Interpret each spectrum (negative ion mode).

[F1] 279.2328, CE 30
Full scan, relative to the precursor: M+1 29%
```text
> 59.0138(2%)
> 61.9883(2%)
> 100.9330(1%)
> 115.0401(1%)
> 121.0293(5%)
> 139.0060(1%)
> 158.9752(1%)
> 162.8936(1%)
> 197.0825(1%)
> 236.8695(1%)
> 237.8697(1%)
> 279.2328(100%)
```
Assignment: The ion is C18H31O2-. Eluted at 1450 s.

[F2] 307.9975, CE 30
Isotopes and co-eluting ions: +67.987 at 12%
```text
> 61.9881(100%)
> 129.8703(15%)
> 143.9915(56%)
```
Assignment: Reads as salt cluster ion (C6H9NO9Na3-). A better scan would help confirm this. Eluted at 1448 s.

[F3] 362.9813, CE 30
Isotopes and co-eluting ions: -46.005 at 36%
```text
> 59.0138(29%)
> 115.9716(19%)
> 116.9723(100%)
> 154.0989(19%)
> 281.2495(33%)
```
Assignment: Reads as salt cluster ion (C8H12O8ClNa4-). A better scan would help confirm this. Eluted at 1453 s.

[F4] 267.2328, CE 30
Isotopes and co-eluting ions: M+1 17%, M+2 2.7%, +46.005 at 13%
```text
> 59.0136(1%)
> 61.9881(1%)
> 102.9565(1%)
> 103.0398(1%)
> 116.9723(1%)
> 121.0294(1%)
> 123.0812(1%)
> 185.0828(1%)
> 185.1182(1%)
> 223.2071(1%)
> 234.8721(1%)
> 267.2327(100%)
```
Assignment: Tentative composition C17H31O2-. Eluted at 1449 s.

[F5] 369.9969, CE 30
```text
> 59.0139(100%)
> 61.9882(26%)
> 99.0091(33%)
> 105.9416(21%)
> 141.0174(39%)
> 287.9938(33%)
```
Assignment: Reads as magnesium adduct ion (MgC16H9NO6Cl-). The spectrum may be mixed. Eluted at 1450 s.

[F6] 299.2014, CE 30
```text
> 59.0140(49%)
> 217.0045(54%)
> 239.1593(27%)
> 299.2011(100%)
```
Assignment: Tentative composition C20H27O2-. A better scan would help confirm this. The spectrum may be mixed. Eluted at 1451 s.

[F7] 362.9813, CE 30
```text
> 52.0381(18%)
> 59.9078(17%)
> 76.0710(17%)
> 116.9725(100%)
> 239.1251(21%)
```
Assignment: Reads as salt cluster ion (C8H12O8ClNa4-). A better scan would help confirm this. The spectrum may be mixed. Eluted at 1447 s.

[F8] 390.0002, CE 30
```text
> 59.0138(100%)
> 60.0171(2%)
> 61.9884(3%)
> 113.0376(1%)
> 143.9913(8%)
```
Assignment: Reads as salt cluster ion (C8H12NO11Na4-). The spectrum may be mixed. Eluted at 1446 s.

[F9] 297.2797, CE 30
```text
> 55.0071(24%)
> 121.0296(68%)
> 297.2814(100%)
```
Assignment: Tentative composition C19H37O2-. A better scan would help confirm this. The spectrum may be mixed. Eluted at 1447 s.

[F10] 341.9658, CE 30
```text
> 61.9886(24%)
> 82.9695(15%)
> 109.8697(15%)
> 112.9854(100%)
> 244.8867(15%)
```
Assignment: Reads as inorganic or metal-containing ion. Eluted at 1448 s.

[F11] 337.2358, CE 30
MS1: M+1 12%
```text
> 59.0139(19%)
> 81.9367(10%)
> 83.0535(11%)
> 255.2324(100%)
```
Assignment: C18H34NaO4-; most likely C17H34O2 as [M-H+HCOONa]-. No structure assigned. Another ion of the same compound would help confirm this. Eluted at 1446 s.
Peaks: 59.0139: C2H3O2- | 255.2324: C16H31O2- loss of C2H3NaO2

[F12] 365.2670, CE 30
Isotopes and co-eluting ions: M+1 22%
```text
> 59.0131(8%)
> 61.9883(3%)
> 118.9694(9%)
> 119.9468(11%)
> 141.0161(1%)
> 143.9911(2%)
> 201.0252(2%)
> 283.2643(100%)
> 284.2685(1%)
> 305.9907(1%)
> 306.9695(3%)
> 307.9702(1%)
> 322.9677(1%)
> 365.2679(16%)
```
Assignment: Tentative composition C20H38NaO4-. Another ion of the same compound would help confirm this. Eluted at 1449 s.
Peaks: 59.0131: C2H3O2- | 283.2643: C18H35O2- loss of C2H3NaO2 | 365.2679: C20H38NaO4- (precursor)

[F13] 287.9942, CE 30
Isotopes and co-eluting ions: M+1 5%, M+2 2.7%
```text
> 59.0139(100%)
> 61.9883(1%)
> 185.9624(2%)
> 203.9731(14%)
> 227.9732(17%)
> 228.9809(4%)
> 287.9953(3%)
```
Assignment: Mass differences fit C2H4O2 to 227.9732. Formula candidates: C8H8N3O5P2- 0.69; C6H11NO8PS- 0.20. If right, neutral C8H9N3O5P2, [M-H]-. Under C8H8N3O5P2-: peaks explained: 227.9732 C6H4N3O3P2-, 203.9731 C4H4N3O3P2-, 59.0139 C2H3O2-. Eluted at 1447 s.

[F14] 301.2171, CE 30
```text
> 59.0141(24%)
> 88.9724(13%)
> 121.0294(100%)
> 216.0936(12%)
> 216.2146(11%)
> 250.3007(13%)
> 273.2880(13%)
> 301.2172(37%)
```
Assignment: Tentative composition C20H29O2-. The spectrum may be mixed. Eluted at 1452 s.
Peaks: 59.0141: C2H3O2- | 121.0294: C7H5O2- | 301.2172: C20H29O2- (precursor)

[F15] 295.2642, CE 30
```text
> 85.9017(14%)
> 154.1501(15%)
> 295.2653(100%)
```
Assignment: Tentative composition C19H35O2-. A better scan would help confirm this. The spectrum may be mixed. Eluted at 1449 s.

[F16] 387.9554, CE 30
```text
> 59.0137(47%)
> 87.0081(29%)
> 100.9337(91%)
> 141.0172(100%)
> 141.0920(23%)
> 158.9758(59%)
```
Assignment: Reads as inorganic or metal-containing ion. A better scan would help confirm this. The spectrum may be mixed. Eluted at 1451 s.

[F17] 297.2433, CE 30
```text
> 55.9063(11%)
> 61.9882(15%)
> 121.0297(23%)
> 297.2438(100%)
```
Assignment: Tentative composition C18H33O3-. A better scan would help confirm this. The spectrum may be mixed. Eluted at 1451 s.

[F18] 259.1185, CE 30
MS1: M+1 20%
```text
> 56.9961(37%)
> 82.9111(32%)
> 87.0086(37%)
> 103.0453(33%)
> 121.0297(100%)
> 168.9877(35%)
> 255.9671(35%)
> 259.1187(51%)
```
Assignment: Tentative composition C12H19O6-. A better scan would help confirm this. Eluted at 1450 s.

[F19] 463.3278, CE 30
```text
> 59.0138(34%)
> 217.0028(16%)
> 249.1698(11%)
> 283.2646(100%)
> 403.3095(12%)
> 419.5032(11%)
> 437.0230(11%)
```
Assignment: Tentative composition C24H47O8-. Another ion of the same compound would help confirm this. The spectrum may be mixed. Eluted at 1447 s.
Peaks: 59.0138: C2H3O2- | 249.1698: C12H25O5- | 283.2646: C18H35O2-

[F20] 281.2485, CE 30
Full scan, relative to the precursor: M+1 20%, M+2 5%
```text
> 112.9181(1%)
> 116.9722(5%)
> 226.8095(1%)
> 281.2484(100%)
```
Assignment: Tentative composition C18H33O2-. A better scan would help confirm this. Eluted at 1447 s.

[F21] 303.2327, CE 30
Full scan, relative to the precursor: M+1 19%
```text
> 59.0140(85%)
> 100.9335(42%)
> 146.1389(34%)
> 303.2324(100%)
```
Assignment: Tentative composition C20H31O2-. Eluted at 1449 s.
Peaks: 59.0140: C2H3O2- | 303.2324: C20H31O2- (precursor)

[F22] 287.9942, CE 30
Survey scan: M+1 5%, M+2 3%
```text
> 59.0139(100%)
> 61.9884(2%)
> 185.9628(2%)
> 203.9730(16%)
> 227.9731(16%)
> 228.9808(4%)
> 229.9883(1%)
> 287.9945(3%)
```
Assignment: Mass differences fit C2H4O2 to 227.9731. Formula candidates: C8H8N3O5P2- 0.70. If right, neutral C8H9N3O5P2, [M-H]-. Under C8H8N3O5P2-: fragment formulas: 227.9731 C6H4N3O3P2-, 203.9730 C4H4N3O3P2-, 59.0139 C2H3O2-. Eluted at 1453 s.

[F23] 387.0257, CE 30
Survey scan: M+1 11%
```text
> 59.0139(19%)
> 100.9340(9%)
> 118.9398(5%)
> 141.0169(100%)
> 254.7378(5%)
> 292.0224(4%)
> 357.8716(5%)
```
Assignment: Reads as salt cluster ion (C10H15O10Na4-). Eluted at 1450 s.

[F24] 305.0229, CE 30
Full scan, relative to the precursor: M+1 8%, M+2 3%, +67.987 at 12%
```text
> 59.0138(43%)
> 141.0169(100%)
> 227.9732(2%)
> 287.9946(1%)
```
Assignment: Reads as salt cluster ion (C8H12O8Na3-). Eluted at 1449 s.

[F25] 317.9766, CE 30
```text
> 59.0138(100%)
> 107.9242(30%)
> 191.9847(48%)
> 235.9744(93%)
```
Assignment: Reads as salt cluster ion (C6H11NO8PNaK-). A better scan would help confirm this. Eluted at 1451 s.

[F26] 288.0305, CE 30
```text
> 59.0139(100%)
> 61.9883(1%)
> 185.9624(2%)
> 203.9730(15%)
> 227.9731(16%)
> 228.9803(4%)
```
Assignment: Formula candidates: C7H15NO7PS- 0.11. The spectrum may be mixed. Eluted at 1453 s.

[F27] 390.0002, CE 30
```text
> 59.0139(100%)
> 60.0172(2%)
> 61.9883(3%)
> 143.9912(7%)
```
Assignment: Reads as salt cluster ion (C8H12NO11Na4-). The spectrum may be mixed. Eluted at 1452 s.

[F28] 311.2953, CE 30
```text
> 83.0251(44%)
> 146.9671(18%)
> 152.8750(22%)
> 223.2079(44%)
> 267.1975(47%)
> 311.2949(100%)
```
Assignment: C20H39O2-; most likely C20H40O2 as [M-H]-. No structure assigned. The spectrum may be mixed. Eluted at 1451 s.

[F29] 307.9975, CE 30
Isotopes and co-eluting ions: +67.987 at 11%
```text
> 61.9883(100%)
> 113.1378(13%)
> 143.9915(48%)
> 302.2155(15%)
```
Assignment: Reads as salt cluster ion (C6H9NO9Na3-). Eluted at 1453 s.

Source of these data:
Organism: Caenorhabditis elegans
Acquired on: Thermo Orbitrap ID-X Tribrid
Material: whole worms (day 1 adults)
Medium: NGM plates with OP50, 51 mM NaCl
Genotype: wild type
Method: negative mode lipidomics, C18
Time: day 1 adult
Sample: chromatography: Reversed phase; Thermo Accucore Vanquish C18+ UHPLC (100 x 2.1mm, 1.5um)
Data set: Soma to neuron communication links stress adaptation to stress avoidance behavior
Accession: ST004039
